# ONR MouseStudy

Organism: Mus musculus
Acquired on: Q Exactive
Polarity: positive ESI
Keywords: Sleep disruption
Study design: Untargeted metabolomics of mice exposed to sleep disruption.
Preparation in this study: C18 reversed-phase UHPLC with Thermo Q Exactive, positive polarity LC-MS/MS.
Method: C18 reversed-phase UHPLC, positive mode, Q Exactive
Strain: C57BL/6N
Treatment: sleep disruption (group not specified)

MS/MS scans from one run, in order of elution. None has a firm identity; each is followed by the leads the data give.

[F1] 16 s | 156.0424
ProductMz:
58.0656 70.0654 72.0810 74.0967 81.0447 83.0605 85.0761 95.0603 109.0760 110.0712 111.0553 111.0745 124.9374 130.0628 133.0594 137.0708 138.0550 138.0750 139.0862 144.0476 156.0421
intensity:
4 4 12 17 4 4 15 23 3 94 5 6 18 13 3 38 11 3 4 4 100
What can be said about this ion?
Ion formula probably C3H11NO4P+. This spectrum alone may not be enough to confirm it. Much of the strong signal is not assigned to this ion.

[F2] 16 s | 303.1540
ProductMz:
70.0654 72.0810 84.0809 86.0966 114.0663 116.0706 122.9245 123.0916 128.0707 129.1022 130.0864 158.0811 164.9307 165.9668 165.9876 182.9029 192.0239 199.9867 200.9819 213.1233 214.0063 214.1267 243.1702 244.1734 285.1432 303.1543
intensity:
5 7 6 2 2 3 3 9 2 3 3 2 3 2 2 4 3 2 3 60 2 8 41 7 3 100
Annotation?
Losses from the precursor: C6H12O6 to 123.0916. Tentative formulas, best first: C13H23N2O6+, score 0.71. The first would be C13H22N2O6 as [M+H]+. If C13H23N2O6+: main product ions: 285.1432 C13H21N2O5+, 213.1233 C10H17N2O3+, 130.0864 C6H12NO2+, 129.1022 C6H13N2O+, 123.0916 C7H11N2+, 116.0706 C5H10NO2+, 84.0809 C5H10N+, 72.0810 C4H10N+, 70.0654 C4H8N+.

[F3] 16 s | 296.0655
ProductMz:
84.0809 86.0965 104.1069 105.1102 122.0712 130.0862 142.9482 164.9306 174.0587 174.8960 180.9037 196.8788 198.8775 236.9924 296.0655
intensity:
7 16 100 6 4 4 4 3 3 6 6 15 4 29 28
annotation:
[C5H10N+] [C5H12N+] [C5H14NO+] - - - - - - - - - - [C5H11KO6P+] [C8H20KNO6P+ (precursor)]
Identity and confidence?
[M+K]+ of C8H20NO6P; best candidate, uncertain: Glycero-3-phosphocholine, C[N+](C)(C)CCOP(=O)([O-])OCC(O)CO. A better scan would help confirm this. Confidence 0.54.
Chance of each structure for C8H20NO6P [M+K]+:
Glycero-3-phosphocholine, C[N+](C)(C)CCOP(=O)([O-])OCC(O)CO 0.54
none of these 0.46

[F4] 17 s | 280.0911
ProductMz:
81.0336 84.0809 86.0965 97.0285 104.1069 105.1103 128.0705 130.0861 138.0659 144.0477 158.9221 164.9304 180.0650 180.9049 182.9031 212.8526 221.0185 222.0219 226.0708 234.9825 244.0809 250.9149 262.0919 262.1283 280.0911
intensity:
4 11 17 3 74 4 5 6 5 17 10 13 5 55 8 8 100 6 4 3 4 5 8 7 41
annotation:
[C5H5O+] [C5H10N+] [C5H12N+] - [C5H14NO+] - [C6H10NO2+] [C6H12NO2+] - - - - - - - - [C5H11NaO6P+] - - - - - - - [C8H20NNaO6P+ (precursor)]
What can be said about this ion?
[M+Na]+ of C8H20NO6P; best candidate, uncertain: Glycero-3-phosphocholine, C[N+](C)(C)CCOP(=O)([O-])OCC(O)CO. Class: Glycerophospholipids. Confidence 0.56.
Chance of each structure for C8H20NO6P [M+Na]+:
Glycero-3-phosphocholine, C[N+](C)(C)CCOP(=O)([O-])OCC(O)CO 0.56
beta-glycerylphosphocholine, C[N+](C)(C)CCOP(=O)([O-])OC(CO)CO 0.04
none of these 0.40

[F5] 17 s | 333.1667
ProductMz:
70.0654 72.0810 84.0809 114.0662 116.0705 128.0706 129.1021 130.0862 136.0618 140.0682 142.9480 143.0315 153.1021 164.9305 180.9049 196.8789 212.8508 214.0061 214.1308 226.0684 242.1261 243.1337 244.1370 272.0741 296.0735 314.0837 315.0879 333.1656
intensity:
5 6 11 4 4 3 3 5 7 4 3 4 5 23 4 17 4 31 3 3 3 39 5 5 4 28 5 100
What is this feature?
Low-mass fragments fit 136.0618 C5H6N5+, 130.0862 C6H12NO2+, 128.0706 C6H10NO2+, 116.0705 C5H10NO2+, 114.0662 C4H8N3O+, 84.0809 C5H10N+, 72.0810 C4H10N+, 70.0654 C4H8N+. Often a marker: 136.0618 (protonated adenine), 84.0809 (lysine or pipecolate immonium); isomers are possible.

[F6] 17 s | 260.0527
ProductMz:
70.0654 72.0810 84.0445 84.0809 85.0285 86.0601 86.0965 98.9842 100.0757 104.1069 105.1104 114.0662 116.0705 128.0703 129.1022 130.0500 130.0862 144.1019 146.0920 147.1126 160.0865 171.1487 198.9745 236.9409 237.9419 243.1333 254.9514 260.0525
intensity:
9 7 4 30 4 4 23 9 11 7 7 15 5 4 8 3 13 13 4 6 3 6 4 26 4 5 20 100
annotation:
[C4H8N+] [C4H10N+] [C4H6NO+] [C5H10N+] [C4H5O2+] [C4H8NO+] [C5H12N+] [C2H4KO2+] [C5H10NO+] [C5H14NO+] - - [C5H10NO2+] [C6H10NO2+] - [C5H8NO3+] [C6H12NO2+] - - - - - - - - - - [C8H15KNO6+ (precursor)]
Annotation?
[M+K]+ of C8H15NO6; a weak lead is N-acetylglucosamine, CC(=O)NC1C(O)OC(CO)C(O)C1O or something close to it. Another ion of the same compound would help confirm this. Confidence 0.69.

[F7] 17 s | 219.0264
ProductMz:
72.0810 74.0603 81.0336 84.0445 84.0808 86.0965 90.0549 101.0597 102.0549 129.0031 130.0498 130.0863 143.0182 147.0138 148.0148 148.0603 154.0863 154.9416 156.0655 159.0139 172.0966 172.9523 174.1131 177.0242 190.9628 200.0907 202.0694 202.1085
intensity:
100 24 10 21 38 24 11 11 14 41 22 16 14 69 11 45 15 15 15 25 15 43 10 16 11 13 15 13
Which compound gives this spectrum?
Low-mass fragments fit 130.0498 C5H8NO3+, 102.0549 C4H8NO2+, 90.0549 C3H8NO2+, 84.0445 C4H6NO+, 81.0336 C5H5O+, 74.0603 C3H8NO+. Often a marker: 84.0445 (glutamate or glutamine fragment); isomers are possible.

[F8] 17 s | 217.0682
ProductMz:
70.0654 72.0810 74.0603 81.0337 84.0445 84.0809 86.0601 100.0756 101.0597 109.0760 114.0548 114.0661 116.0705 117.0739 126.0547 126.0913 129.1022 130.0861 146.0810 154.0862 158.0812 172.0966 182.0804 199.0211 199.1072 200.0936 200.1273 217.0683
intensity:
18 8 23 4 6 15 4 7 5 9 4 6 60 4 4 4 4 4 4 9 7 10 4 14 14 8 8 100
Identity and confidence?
Low-mass fragments fit 114.0661 C4H8N3O+, 114.0548 C5H8NO2+, 109.0760 C6H9N2+, 101.0597 C5H9O2+, 86.0601 C4H8NO+, 84.0445 C4H6NO+, 81.0337 C5H5O+, 74.0603 C3H8NO+, 70.0654 C4H8N+. Often a marker: 70.0654 (proline immonium); isomers are possible.

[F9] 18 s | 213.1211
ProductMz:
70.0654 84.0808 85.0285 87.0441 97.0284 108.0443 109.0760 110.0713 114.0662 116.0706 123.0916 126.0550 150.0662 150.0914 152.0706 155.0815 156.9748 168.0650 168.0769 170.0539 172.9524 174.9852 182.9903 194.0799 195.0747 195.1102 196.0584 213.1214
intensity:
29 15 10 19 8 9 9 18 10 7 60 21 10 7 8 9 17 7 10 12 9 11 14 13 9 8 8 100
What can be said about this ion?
Losses from the precursor: H2O to 195.1102. Low-mass fragments fit 155.0815 C7H11N2O2+, 116.0706 C5H10NO2+, 87.0441 C4H7O2+, 84.0808 C5H10N+, 70.0654 C4H8N+. Often a marker: 84.0808 (lysine or pipecolate immonium), 70.0654 (proline immonium); isomers are possible.

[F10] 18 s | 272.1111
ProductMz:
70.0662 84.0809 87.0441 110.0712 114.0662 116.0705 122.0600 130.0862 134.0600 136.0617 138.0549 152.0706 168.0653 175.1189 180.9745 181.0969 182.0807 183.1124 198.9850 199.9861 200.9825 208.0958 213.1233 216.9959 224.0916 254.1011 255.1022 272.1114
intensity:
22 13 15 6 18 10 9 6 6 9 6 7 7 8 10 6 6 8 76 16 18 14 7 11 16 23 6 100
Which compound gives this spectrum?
Composition C10H19NNaO6+; not identified further. A better scan would help confirm this.

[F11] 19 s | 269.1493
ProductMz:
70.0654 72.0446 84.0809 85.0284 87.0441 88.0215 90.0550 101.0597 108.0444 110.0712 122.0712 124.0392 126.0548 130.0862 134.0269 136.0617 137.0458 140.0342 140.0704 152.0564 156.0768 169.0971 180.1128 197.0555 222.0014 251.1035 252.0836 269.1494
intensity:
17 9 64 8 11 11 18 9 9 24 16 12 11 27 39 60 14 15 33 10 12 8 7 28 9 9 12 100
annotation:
[C4H8N+] [C3H6NO+] [C5H10N+] [C4H5O2+] [C4H7O2+] - [C3H8NO2+] [C5H9O2+] [C6H6NO+] - - [C6H6NO2+] [C6H8NO2+] [C6H12NO2+] - - - [C6H6NO3+] [C7H10NO2+] - - [C8H13N2O2+] - [C8H9N2O4+] - - - [C13H21N2O4+ (precursor)]
What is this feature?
Ion formula probably C13H21N2O4+. This spectrum alone may not be enough to confirm it. Confidence 0.53.

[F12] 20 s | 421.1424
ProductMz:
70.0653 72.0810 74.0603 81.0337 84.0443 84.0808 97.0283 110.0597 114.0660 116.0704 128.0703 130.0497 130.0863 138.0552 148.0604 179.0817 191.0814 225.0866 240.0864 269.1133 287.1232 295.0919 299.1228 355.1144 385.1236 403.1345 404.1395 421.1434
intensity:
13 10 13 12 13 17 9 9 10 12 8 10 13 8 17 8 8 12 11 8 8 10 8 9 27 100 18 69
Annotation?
Low-mass fragments fit 138.0552 C7H8NO2+, 130.0863 C6H12NO2+, 130.0497 C5H8NO3+, 116.0704 C5H10NO2+, 114.0660 C4H8N3O+, 97.0283 C5H5O2+, 84.0808 C5H10N+, 84.0443 C4H6NO+, 81.0337 C5H5O+, 74.0603 C3H8NO+, 72.0810 C4H10N+, 70.0653 C4H8N+. Often a marker: 84.0808 (lysine or pipecolate immonium); isomers are possible.

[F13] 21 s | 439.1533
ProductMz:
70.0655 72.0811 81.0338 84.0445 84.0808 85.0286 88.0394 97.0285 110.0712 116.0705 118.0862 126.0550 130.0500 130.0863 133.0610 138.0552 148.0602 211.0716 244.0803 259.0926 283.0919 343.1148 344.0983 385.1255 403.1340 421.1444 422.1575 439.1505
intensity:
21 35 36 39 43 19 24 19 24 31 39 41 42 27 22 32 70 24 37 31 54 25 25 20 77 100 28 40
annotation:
[C4H8N+] [C4H10N+] [C5H5O+] [C4H6NO+] [C5H10N+] [C4H5O2+] [C3H6NO2+] [C5H5O2+] - [C5H10NO2+] [C5H12NO2+] [C6H8NO2+] [C5H8NO3+] [C6H12NO2+] [C4H9N2O3+] [C7H8NO2+] [C5H10NO4+] [C9H11N2O4+] [C10H14NO6+] [C10H15N2O6+] - [C14H19N2O8+] [C14H18NO9+] [C16H21N2O9+] [C16H23N2O10+] [C16H25N2O11+] - [C16H27N2O12+ (precursor)]
Annotation?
Ion formula probably C16H27N2O12+. Confidence 0.50.

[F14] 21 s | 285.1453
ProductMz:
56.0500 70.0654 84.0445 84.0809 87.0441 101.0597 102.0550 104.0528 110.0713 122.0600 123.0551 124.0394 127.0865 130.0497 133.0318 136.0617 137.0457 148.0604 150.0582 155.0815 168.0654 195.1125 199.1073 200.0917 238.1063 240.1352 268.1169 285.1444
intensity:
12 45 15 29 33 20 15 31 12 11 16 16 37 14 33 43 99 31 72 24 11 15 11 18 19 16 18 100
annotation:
[C3H6N+] [C4H8N+] [C4H6NO+] [C5H10N+] [C4H7O2+] [C5H9O2+] [C4H8NO2+] - - [C7H8NO+] [C6H7N2O+] [C6H6NO2+] [C6H11N2O+] [C5H8NO3+] - - - [C5H10NO4+] - [C7H11N2O2+] [C8H10NO3+] [C10H15N2O2+] [C9H15N2O3+] [C9H14NO4+] [C12H16NO4+] - [C13H18NO5+] [C13H21N2O5+ (precursor)]
Which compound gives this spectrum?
Ion formula probably C13H21N2O5+. A better scan would help confirm this. Confidence 0.62.

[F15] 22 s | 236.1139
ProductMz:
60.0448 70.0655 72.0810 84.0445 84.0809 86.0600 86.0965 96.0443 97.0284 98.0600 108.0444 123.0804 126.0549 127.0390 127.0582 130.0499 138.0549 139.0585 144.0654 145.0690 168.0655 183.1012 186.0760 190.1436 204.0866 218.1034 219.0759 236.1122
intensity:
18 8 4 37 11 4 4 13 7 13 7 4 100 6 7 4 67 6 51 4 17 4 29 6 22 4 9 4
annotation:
[C2H6NO+] [C4H8N+] [C4H10N+] [C4H6NO+] [C5H10N+] [C4H8NO+] [C5H12N+] [C5H6NO+] [C5H5O2+] [C5H8NO+] [C6H6NO+] [C8H11O+] [C6H8NO2+] [C6H7O3+] - [C5H8NO3+] [C7H8NO2+] - [C6H10NO3+] - [C8H10NO3+] - [C8H12NO4+] - [C8H14NO5+] - - [C9H18NO6+ (precursor)]
Best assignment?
[M+H]+ of C9H17NO6; a weak lead is Methyl 2-acetamido-2-deoxy-glucopyranoside, COC1OC(CO)C(O)C(O)C1NC(C)=O or something close to it. Class: Organooxygen compounds. Confidence 0.67.
Chance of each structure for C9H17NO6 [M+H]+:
Methyl 2-acetamido-2-deoxy-glucopyranoside, COC1OC(CO)C(O)C(O)C1NC(C)=O 0.20
COC1C(O)C(CO)OC(O)C1NC(C)=O 0.03
none of these 0.77

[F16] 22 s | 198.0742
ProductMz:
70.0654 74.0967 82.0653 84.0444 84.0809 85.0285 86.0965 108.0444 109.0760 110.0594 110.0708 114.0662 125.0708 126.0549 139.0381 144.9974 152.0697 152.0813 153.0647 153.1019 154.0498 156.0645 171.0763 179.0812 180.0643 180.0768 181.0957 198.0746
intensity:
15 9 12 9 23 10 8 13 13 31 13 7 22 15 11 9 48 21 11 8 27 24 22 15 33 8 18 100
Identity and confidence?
Composition C7H13NNaO4+; not identified further. Another ion of the same compound would help confirm this.

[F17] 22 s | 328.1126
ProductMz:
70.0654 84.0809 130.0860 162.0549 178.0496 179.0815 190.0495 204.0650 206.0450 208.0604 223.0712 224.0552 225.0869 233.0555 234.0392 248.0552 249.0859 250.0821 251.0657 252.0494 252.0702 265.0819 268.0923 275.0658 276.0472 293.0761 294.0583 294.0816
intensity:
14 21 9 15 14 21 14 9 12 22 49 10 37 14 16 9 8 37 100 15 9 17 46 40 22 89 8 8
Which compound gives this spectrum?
Reads as metal adduct ion. Confidence 0.56.

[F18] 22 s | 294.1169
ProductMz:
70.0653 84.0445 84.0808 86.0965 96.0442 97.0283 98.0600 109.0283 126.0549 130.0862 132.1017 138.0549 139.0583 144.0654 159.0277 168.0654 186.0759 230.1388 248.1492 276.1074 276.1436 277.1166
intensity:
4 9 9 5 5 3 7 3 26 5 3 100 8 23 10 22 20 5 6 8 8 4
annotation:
- [C4H6NO+] [C5H10N+] [C5H12N+] [C5H6NO+] - [C5H8NO+] - [C6H8NO2+] [C6H12NO2+] - [C7H8NO2+] - [C6H10NO3+] - [C8H10NO3+] [C8H12NO4+] - - [C11H18NO7+] - -
What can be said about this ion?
[M+H]+ of C11H19NO8; best candidate, uncertain: N-Acetylmuramic Acid, CC(=O)NC1C(O)OC(CO)C(O)C1OC(C)C(=O)O. Class: Organooxygen compounds. Confidence 0.61.
Chance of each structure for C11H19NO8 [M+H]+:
N-Acetylmuramic Acid, CC(=O)NC1C(O)OC(CO)C(O)C1OC(C)C(=O)O 0.68
none of these 0.32

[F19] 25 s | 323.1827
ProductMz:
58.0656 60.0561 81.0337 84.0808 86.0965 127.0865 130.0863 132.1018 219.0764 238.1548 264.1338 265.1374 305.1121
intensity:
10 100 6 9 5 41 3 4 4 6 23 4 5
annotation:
[C3H8N+] - [C5H5O+] [C5H10N+] [C5H12N+] [C6H11N2O+] - - [C11H11N2O3+] [C12H20N3O2+] [C13H18N3O3+] - -
What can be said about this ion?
Ion formula probably C14H23N6O3+. Confidence 0.58.
